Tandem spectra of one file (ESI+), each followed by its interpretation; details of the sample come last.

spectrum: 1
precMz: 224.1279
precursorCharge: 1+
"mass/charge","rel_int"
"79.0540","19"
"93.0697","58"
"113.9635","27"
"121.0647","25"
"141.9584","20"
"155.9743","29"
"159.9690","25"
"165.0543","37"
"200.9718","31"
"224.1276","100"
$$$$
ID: Composition C12H18NO3+; not identified further. RT = 419 s

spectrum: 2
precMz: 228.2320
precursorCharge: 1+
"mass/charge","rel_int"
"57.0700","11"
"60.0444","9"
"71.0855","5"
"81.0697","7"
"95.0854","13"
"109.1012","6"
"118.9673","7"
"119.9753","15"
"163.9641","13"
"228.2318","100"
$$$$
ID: Ion C14H30NO+, likely [M+H]+ of C14H29NO; structure open. RT = 419 s

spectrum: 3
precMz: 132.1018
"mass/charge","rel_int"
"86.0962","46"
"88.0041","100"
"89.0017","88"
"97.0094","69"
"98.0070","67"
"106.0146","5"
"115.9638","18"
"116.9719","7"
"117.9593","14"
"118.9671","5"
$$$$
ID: Composition C6H14NO2+; not identified further. Some main peaks are unassigned, so the spectrum may be mixed. RT = 420 s

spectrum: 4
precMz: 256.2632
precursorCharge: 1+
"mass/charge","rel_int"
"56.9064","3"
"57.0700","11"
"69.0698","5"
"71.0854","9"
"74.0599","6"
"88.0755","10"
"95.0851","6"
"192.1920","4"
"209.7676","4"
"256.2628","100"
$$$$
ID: Likely Palmitamide, CCCCCCCCCCCCCCCC(N)=O or a close isomer (C16H33NO, [M+H]+). RT = 420 s.
Ranked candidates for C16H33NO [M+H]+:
Palmitamide, CCCCCCCCCCCCCCCC(N)=O 0.74
none of these 0.26
Peak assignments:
57.0700 C4H9+
69.0698 C5H9+
71.0854 C5H11+
74.0599 C3H8NO+
88.0755 C4H10NO+
95.0851 C7H11+
256.2628 C16H34NO+ precursor

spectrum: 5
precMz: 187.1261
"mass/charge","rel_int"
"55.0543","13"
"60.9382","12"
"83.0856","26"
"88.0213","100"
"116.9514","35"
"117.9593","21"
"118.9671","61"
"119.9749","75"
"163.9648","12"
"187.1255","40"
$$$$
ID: Tentative composition C9H19N2S+. The call may need more than this one scan. Some main peaks are unassigned, so the spectrum may be mixed. RT = 421 s

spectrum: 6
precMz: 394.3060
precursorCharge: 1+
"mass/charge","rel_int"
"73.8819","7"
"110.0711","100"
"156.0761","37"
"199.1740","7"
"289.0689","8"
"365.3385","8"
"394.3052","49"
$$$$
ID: Ion C22H40N3O3+, likely [M+H]+ of C22H39N3O3; structure open. Class: Carboxylic acids and derivatives. RT = 422 s.
Ranked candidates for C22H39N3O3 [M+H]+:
C16:0 N-Acyl Histidine, CCCCCCCCCCCCCCCC(=O)NC(Cc1cnc[nH]1)C(=O)O 0.28
none of these 0.72
Peak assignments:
110.0711 C5H8N3+
156.0761 C6H10N3O2+
394.3052 C22H40N3O3+ precursor

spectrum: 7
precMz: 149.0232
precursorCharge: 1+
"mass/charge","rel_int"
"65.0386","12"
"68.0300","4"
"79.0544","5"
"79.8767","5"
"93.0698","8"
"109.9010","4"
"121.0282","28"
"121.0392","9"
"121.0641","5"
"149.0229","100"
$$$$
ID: Composition C8H5O3+; not identified further. Possibly formed in the source. RT = 423 s

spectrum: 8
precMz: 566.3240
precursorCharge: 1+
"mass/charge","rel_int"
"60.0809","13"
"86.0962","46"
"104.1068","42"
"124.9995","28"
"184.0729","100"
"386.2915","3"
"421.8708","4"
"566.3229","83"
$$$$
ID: A weak lead: PC 22:5, C30H50NO8P, [M+H-H2O]+. RT = 424 s.
Peak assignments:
60.0809 C3H10N+
86.0962 C5H12N+
104.1068 C5H14NO+
124.9995 C2H6O4P+
184.0729 C5H15NO4P+
566.3229 C30H49NO7P+ precursor

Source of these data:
Organism: Mus musculus
Mass spectrometer: Q Exactive
Data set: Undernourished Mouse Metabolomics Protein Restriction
